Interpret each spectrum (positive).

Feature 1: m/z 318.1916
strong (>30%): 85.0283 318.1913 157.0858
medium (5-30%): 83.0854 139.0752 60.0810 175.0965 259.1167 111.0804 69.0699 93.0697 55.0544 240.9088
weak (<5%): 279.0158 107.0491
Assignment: Tentatively the lipid CAR 8:1;O2 (C15H27NO6, [M+H]+). (p = 0.68). RT = 3.5 min.
Annotated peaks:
318.1913 = C15H28NO6+ precursor
259.1167 = C12H19O6+
175.0965 = C8H15O4+
157.0858 = C8H13O3+
139.0752 = C8H11O2+
111.0804 = C7H11O+
107.0491 = C7H7O+
93.0697 = C7H9+
85.0283 = C4H5O2+
83.0854 = C6H11+
69.0699 = C5H9+
60.0810 = C3H10N+
55.0544 = C4H7+

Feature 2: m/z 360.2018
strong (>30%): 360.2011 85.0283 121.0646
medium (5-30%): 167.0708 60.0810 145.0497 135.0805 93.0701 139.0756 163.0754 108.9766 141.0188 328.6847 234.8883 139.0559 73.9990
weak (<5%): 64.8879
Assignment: Tentatively the lipid CAR 10:2;O3 (C17H29NO7, [M+H]+). A better scan would help confirm this. (p = 0.62). RT = 3.5 min.
Annotated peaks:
360.2011 = C17H30NO7+ precursor
167.0708 = C9H11O3+
163.0754 = C10H11O2+
145.0497 = C6H9O4+
141.0188 = C6H5O4+
139.0756 = C8H11O2+
135.0805 = C9H11O+
121.0646 = C8H9O+
108.9766 = CHO6+
93.0701 = C7H9+
85.0283 = C4H5O2+
60.0810 = C3H10N+

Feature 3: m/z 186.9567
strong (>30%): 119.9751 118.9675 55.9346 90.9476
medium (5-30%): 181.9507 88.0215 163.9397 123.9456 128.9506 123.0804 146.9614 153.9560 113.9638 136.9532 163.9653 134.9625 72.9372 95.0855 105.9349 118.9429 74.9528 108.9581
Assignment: Likely inorganic or metal-containing ion. (p = 0.80). RT = 3.5 min

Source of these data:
Sample origin: Mus musculus
MS platform: Q Exactive
Study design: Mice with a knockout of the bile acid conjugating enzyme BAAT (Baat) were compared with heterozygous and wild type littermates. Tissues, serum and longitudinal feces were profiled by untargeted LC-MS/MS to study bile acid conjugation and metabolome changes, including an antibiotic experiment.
Material: liver
Extract: 70% methanol
Study: BAAT knockout mouse metabolome
Accession: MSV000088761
